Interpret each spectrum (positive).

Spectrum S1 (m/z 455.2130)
major (over 33%) at m/z 195.0762 [C9H11N2O3+]; 223.0719 [C10H11N2O4+].
moderate (8 to 33%) at m/z 116.0699 [C5H10NO2+]; 143.0803; 171.0750; 189.0874 [C7H13N2O4+]; 224.0757; 286.1406; 294.1451 [C14H20N3O4+].
minor (up to 8%) at m/z 196.0804.
Annotation: Tentative composition C20H31N4O8+. The call may need more than this one scan. tR 135 s.

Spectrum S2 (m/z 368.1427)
major (over 33%) at m/z 114.0378; 160.0429; 297.1062 [C11H18N2NaO6+ (loss of C3H5NO)].
moderate (8 to 33%) at m/z 70.0647 [C4H8N+]; 120.0797 [C8H10N+]; 136.0768; 156.0254; 157.0604 [C6H9N2O3+]; 162.0393 [C5H8NO5+]; 368.1436 [C14H23N3NaO7+ precursor].
Annotation: Likely formula C14H23N3O7 ([M+Na]+, ion C14H23N3NaO7+). Class: Polypeptides. Another ion of the same compound would help confirm this. tR 145 s.

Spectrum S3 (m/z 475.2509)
major (over 33%) at m/z 202.1187 [C8H16N3O3+]; 230.1137 [C9H16N3O4+].
moderate (8 to 33%) at m/z 86.0968 [C5H12N+]; 157.0971 [C7H13N2O2+]; 203.1230.
minor (up to 8%) at m/z 143.1200; 171.1131 [C8H15N2O2+]; 185.0921 [C8H13N2O3+]; 231.1170; 246.1466.
Annotation: Tentative composition C19H35N6O8+. tR 150 s.

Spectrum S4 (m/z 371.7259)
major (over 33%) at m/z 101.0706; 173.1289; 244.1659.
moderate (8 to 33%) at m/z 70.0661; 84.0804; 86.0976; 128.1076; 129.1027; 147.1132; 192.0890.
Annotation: Small ions: 147.1132 C6H15N2O2+, 129.1027 C6H13N2O+, 101.0706 C4H9N2O+, 84.0804 C5H10N+. Often a marker: 84.0804 (lysine or pipecolate immonium); isomers are possible. tR 151 s.

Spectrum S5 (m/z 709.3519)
major (over 33%) at m/z 171.0767 [C7H11N2O3+]; 539.2833; 709.3518.
moderate (8 to 33%) at m/z 268.1284 [C12H18N3O4+]; 272.1584; 438.1982; 442.2279; 540.2872.
minor (up to 8%) at m/z 596.2996; 634.3222.
Annotation: Tentative composition C31H49N8O11+. tR 152 s.

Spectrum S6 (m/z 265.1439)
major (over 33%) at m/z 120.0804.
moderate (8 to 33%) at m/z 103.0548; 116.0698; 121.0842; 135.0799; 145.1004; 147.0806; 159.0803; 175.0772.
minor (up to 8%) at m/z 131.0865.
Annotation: Small ions: 120.0804 C8H10N+, 103.0548 C8H7+. Often a marker: 120.0804 (phenylalanine immonium); isomers are possible. tR 153 s.

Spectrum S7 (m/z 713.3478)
major (over 33%) at m/z 430.1935 [C17H28N5O8+]; 713.3467 [C30H49N8O12+ precursor].
moderate (8 to 33%) at m/z 171.0768 [C7H11N2O3+]; 260.1251 [C11H14N7O+]; 317.1486 [C17H21N2O4+]; 431.1958.
minor (up to 8%) at m/z 284.1609; 355.1605; 412.1823; 454.2310.
Annotation: Tentative composition C30H49N8O12+. Class: Polypeptides. tR 157 s.

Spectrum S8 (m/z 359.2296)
major (over 33%) at m/z 182.1288 [C9H16N3O+]; 183.1128 [C9H15N2O2+].
moderate (8 to 33%) at m/z 84.0447 [C4H6NO+]; 86.0952; 101.0702 [C4H9N2O+]; 129.0685; 132.1000; 138.0907 [C8H12NO+]; 197.1268; 200.1395 [C9H18N3O2+].
Annotation: [M+H]+ of C16H30N4O5; a weak lead is Gln-Val-Leu, CC(C)CC(NC(=O)C(NC(=O)C(N)CCC(N)=O)C(C)C)C(=O)O or something close to it. tR 159 s.
Possible structures for C16H30N4O5 [M+H]+ (probability): Gln-Val-Leu, CC(C)CC(NC(=O)C(NC(=O)C(N)CCC(N)=O)C(C)C)C(=O)O 0.37; Gln-Val-Ile, CCC(C)C(NC(=O)C(NC(=O)C(N)CCC(N)=O)C(C)C)C(=O)O 0.11; other 0.52

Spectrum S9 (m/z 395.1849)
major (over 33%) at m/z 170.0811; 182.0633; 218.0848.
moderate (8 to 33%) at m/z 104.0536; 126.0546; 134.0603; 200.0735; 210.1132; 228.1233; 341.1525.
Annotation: Candidate ion formulas, none certain: C16H31N2O7S+ (score 0.14, explains 72%). Neutral losses: 3 H2O to 341.1525. Small ions: 170.0811 C8H12NO3+, 126.0546 C6H8NO2+. tR 161 s.

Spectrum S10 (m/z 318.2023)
major (over 33%) at m/z 120.0808 [C8H10N+]; 159.1123 [C7H15N2O2+].
moderate (8 to 33%) at m/z 70.0654 [C4H8N+]; 72.0816 [C4H10N+]; 86.0969 [C5H12N+]; 114.0909 [C6H12NO+]; 160.1152; 173.1277 [C8H17N2O2+]; 217.1346.
minor (up to 8%) at m/z 223.1086.
Annotation: [M+H]+ of C14H27N3O5; a weak lead is Ser-Val-Leu, CC(C)CC(NC(=O)C(NC(=O)C(N)CO)C(C)C)C(=O)O or something close to it. Class: Carboxylic acids and derivatives. tR 162 s.
Possible structures for C14H27N3O5 [M+H]+ (probability): Ser-Val-Ile, CCC(C)C(NC(=O)C(NC(=O)C(N)CO)C(C)C)C(=O)O 0.20; Ser-Val-Leu, CC(C)CC(NC(=O)C(NC(=O)C(N)CO)C(C)C)C(=O)O 0.15; Ser-Leu-Val, CC(C)CC(NC(=O)C(N)CO)C(=O)NC(C(=O)O)C(C)C 0.07; other 0.58

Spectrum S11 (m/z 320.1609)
major (over 33%) at m/z 70.0650 [C4H8N+]; 120.0808 [C8H10N+]; 173.1279 [C8H17N2O2+].
moderate (8 to 33%) at m/z 86.0955 [C5H12N+]; 121.0851; 130.0855 [C6H12NO2+]; 159.1131 [C7H15N2O2+]; 201.1227 [C9H17N2O3+]; 217.1333 [C13H17N2O+]; 223.1075 [C11H15N2O3+ (loss of C5H7NO)].
Annotation: Likely Pro-Phe-Gly, O=C(O)CNC(=O)C(Cc1ccccc1)NC(=O)C1CCCN1 or a close isomer (C16H21N3O4, [M+H]+). Class: Polypeptides. tR 163 s.
Possible structures for C16H21N3O4 [M+H]+ (probability): Pro-Phe-Gly, O=C(O)CNC(=O)C(Cc1ccccc1)NC(=O)C1CCCN1 0.73; other 0.27

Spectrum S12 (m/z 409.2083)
major (over 33%) at m/z 86.0963 [C5H12N+]; 155.1175 [C8H15N2O+]; 183.1122 [C9H15N2O2+]; 200.1392 [C9H18N3O2+].
moderate (8 to 33%) at m/z 136.0749 [C8H10NO+]; 138.0911 [C8H12NO+]; 141.1022 [C7H13N2O+]; 165.0544 [C9H9O3+]; 166.0858 [C9H12NO2+]; 182.0813 [C9H12NO3+].
Annotation: [M+H]+ of C19H28N4O6; a weak lead is Asn-Leu-Tyr, CC(C)CC(NC(=O)C(N)CC(N)=O)C(=O)NC(Cc1ccc(O)cc1)C(=O)O or something close to it. Class: Polypeptides. tR 164 s.
Possible structures for C19H28N4O6 [M+H]+ (probability): Asn-Leu-Tyr, CC(C)CC(NC(=O)C(N)CC(N)=O)C(=O)NC(Cc1ccc(O)cc1)C(=O)O 0.42; Asn-Ile-Tyr, CCC(C)C(NC(=O)C(N)CC(N)=O)C(=O)NC(Cc1ccc(O)cc1)C(=O)O 0.10; other 0.48

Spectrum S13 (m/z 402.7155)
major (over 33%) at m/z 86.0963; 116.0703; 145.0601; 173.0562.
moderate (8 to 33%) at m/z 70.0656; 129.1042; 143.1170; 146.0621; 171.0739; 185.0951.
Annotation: Small ions: 145.0601 C5H9N2O3+, 116.0703 C5H10NO2+, 86.0963 C5H12N+, 70.0656 C4H8N+. Often a marker: 86.0963 (leucine or isoleucine immonium); isomers are possible. tR 167 s.

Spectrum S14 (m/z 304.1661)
major (over 33%) at m/z 86.0967 [C5H12N+]; 132.0803 [C9H10N+]; 144.0812 [C10H10N+]; 159.0912 [C10H11N2+].
moderate (8 to 33%) at m/z 99.0804 [C6H11O+]; 142.0322; 143.1169 [C7H15N2O+]; 164.9855; 170.0594 [C11H8NO+]; 188.0703 [C11H10NO2+].
Annotation: Tentative composition C16H22N3O3+. Class: Carboxylic acids and derivatives. tR 170 s.
Possible structures for C16H21N3O3 [M+H]+ (probability): tryptophylvaline, CC(C)C(NC(=O)C(N)Cc1c[nH]c2ccccc12)C(=O)O 0.30; Val-trp, CC(C)C(N)C(=O)NC(Cc1c[nH]c2ccccc12)C(=O)O 0.03; other 0.67

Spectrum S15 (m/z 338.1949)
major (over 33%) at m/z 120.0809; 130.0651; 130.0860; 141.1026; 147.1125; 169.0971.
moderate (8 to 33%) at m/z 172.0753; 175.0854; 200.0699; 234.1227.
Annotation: Small ions: 147.1125 C6H15N2O2+, 141.1026 C7H13N2O+, 130.0860 C6H12NO2+, 130.0651 C9H8N+, 120.0809 C8H10N+. Often a marker: 130.0651 (indole methylene), 120.0809 (phenylalanine immonium); isomers are possible. tR 171 s.

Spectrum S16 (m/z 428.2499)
major (over 33%) at m/z 150.0772 [C6H8N5+].
moderate (8 to 33%) at m/z 116.0703 [C5H10NO2+]; 129.1024 [C6H13N2O+]; 157.0974 [C7H13N2O2+]; 213.1232 [C10H17N2O3+]; 214.1194.
minor (up to 8%) at m/z 70.0656 [C4H8N+]; 126.0221; 285.1930; 295.1139.
Annotation: Likely formula C19H33N5O6 ([M+H]+, ion C19H34N5O6+). Class: Polypeptides. A better scan would help confirm this. tR 172 s.

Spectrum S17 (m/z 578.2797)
major (over 33%) at m/z 578.2797 [C25H41N5NaO9+ precursor].
moderate (8 to 33%) at m/z 129.1013 [C6H13N2O+]; 481.2289 [C22H33N4O8+ (loss of C3H8NNaO)]; 534.2521 [C23H37N5NaO8+ (loss of C2H4O)].
minor (up to 8%) at m/z 70.0657 [C4H8N+]; 229.1178 [C10H17N2O4+]; 334.1687 [C10H25N5NaO6+]; 338.1688 [C14H25N3NaO5+]; 560.2702 [C25H39N5NaO8+ (loss of H2O)]; 575.2758.
Annotation: Tentative composition C25H41N5NaO9+. tR 172 s.

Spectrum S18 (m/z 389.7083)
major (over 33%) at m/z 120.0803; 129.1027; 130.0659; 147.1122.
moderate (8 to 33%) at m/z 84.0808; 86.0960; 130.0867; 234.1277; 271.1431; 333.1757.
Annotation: Small ions: 147.1122 C6H15N2O2+, 130.0867 C6H12NO2+, 129.1027 C6H13N2O+, 120.0803 C8H10N+, 86.0960 C5H12N+, 84.0808 C5H10N+. Often a marker: 120.0803 (phenylalanine immonium), 86.0960 (leucine or isoleucine immonium), 84.0808 (lysine or pipecolate immonium); isomers are possible. tR 173 s.

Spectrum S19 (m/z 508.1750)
major (over 33%) at m/z 182.0635 [C9H12NOS+]; 346.1223 [C17H20N3O3S+].
moderate (8 to 33%) at m/z 150.0913 [C9H12NO+]; 151.0988 [C9H13NO+•]; 165.0660 [C8H9N2O2+]; 313.1424; 347.1254; 508.1741 [C23H30N3O8S+ precursor].
minor (up to 8%) at m/z 183.0663; 348.1228.
Annotation: Tentative composition C23H30N3O8S+. tR 176 s.
Possible structures for C23H29N3O8S [M+H]+ (probability): COc1cc2[nH]c(SCc3ncc(C)c(OC)c3C)nc2cc1OC1OC(CO)C(O)C(O)C1O (in silico) 0.11; other 0.89

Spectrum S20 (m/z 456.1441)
major (over 33%) at m/z 160.0428 [C6H10NO2S+]; 187.0539; 217.0611 [C11H9N2O3+]; 252.0865 [C12H14NO5+]; 349.0856 [C16H17N2O5S+].
moderate (8 to 33%) at m/z 114.0370 [C5H8NS+]; 162.0546 [C9H8NO2+]; 185.0560 [C7H9N2O4+]; 189.0673; 255.0441 [C10H11N2O4S+].
Annotation: Tentative composition C19H26N3O8S+. tR 177 s.

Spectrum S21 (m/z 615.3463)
major (over 33%) at m/z 613.3723.
moderate (8 to 33%) at m/z 70.0661; 86.0960 [C5H12N+]; 115.0864 [C5H11N2O+]; 116.0706 [C5H10NO2+]; 120.0787; 136.0741 [C6H8N4+•]; 173.0928 [C7H13N2O3+]; 225.1214; 353.1900.
Annotation: Likely formula C26H46N8O9 ([M+H]+, ion C26H47N8O9+). A better scan would help confirm this. tR 180 s.

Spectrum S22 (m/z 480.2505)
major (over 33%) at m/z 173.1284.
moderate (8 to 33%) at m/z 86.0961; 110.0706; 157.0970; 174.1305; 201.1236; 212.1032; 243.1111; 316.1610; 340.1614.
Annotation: Small ions: 173.1284 C8H17N2O2+, 157.0970 C7H13N2O2+, 110.0706 C5H8N3+, 86.0961 C5H12N+. tR 181 s.

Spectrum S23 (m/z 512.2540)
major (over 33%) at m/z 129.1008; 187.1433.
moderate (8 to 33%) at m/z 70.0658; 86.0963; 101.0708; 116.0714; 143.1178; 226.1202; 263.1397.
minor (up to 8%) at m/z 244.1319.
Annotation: Small ions: 143.1178 C7H15N2O+, 101.0708 C4H9N2O+, 86.0963 C5H12N+. tR 182 s.

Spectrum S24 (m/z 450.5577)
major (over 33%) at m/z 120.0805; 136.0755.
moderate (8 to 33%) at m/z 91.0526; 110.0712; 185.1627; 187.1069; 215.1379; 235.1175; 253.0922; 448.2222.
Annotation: Small ions: 136.0755 C8H10NO+, 120.0805 C8H10N+, 110.0712 C5H8N3+. Often a marker: 136.0755 (tyrosine immonium), 120.0805 (phenylalanine immonium), 110.0712 (histidine immonium); isomers are possible. tR 183 s.

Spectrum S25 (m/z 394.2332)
major (over 33%) at m/z 136.0755 [C8H10NO+].
moderate (8 to 33%) at m/z 86.0959 [C5H12N+]; 110.0708 [C5H8N3+]; 120.0806 [C8H10N+]; 137.0782; 166.0865 [C9H12NO2+]; 249.1595 [C14H21N2O2+]; 297.1102; 312.1354.
minor (up to 8%) at m/z 282.0876.
Annotation: Likely formula C20H31N3O5 ([M+H]+, ion C20H32N3O5+). tR 188 s.
Possible structures for C20H31N3O5 [M+H]+ (probability): Leu-Tyr-Val, CC(C)CC(N)C(=O)NC(Cc1ccc(O)cc1)C(=O)NC(C(=O)O)C(C)C 0.06; Ile-Tyr-Val, CCC(C)C(N)C(=O)NC(Cc1ccc(O)cc1)C(=O)NC(C(=O)O)C(C)C 0.06; Tyr-Val-Ile, CCC(C)C(NC(=O)C(NC(=O)C(N)Cc1ccc(O)cc1)C(C)C)C(=O)O 0.05; Tyr-Leu-Val, CC(C)CC(NC(=O)C(N)Cc1ccc(O)cc1)C(=O)NC(C(=O)O)C(C)C 0.05; other 0.78

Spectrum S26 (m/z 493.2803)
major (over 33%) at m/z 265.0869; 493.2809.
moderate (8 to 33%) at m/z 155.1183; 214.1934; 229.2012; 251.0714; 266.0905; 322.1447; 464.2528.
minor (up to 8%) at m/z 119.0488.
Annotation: The ion is C28H37N4O4+. tR 188 s.

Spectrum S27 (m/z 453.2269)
major (over 33%) at m/z 85.0278 [C4H5O2+]; 126.0209; 139.1119 [C9H15O+]; 185.1183; 185.1649 [C10H21N2O+]; 328.2130; 453.2260 [C19H37N2O8S+ precursor].
moderate (8 to 33%) at m/z 86.0961 [C5H12N+]; 255.1431 [C10H23O7+]; 272.1738.
Annotation: Likely formula C19H36N2O8S ([M+H]+, ion C19H37N2O8S+). tR 189 s.
Possible structures for C19H36N2O8S [M+H]+ (probability): C[N+](C)(C)CC(CC(=O)[O-])OC(=O)CCCCCCCCC(=O)NCCS(=O)(=O)O (in silico) 0.21; other 0.79

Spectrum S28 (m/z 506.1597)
major (over 33%) at m/z 182.0634 [C9H12NOS+]; 330.1277 [C17H20N3O2S+].
moderate (8 to 33%) at m/z 120.0808 [C8H10N+]; 149.0707 [C8H9N2O+]; 150.0914 [C9H12NO+]; 151.0986; 183.0658; 297.1463 [C17H19N3O2+•]; 331.1294.
minor (up to 8%) at m/z 332.1263 [C13H22N3O5S+].
Annotation: Likely formula C23H27N3O8S ([M+H]+, ion C23H28N3O8S+). Class: Benzimidazoles. tR 191 s.

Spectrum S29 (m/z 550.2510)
major (over 33%) at m/z 136.0755 [C8H10NO+]; 223.1071 [C11H15N2O3+].
moderate (8 to 33%) at m/z 197.1276 [C10H17N2O2+]; 205.0981; 225.1232 [C11H17N2O3+]; 239.1045; 255.0660; 312.1558 [C14H22N3O5+].
minor (up to 8%) at m/z 137.0798; 256.0704.
Annotation: Likely formula C25H35N5O9 ([M+H]+, ion C25H36N5O9+). tR 191 s.

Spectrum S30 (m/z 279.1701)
major (over 33%) at m/z 120.0807 [C8H10N+].
moderate (8 to 33%) at m/z 86.0963 [C5H12N+]; 103.0542 [C8H7+]; 121.0832.
minor (up to 8%) at m/z 166.0853.
Annotation: [M+H]+ of C15H22N2O3; a weak lead is H-Phe-Leu-OH, CC(C)CC(NC(=O)C(N)Cc1ccccc1)C(=O)O or something close to it. Class: Carboxylic acids and derivatives. tR 191 s.

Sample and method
Source: Acinonyx jubatus
Instrument: maXis
Preparation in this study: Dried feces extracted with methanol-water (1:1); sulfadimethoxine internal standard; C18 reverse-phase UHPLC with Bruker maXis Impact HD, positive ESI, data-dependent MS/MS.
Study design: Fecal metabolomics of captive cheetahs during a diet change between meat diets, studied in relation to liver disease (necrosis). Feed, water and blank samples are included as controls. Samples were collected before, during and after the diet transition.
Material: feces
Treatment: original diet (Special Beef)
Health: healthy
Method: C18 positive ESI maXis
Dataset: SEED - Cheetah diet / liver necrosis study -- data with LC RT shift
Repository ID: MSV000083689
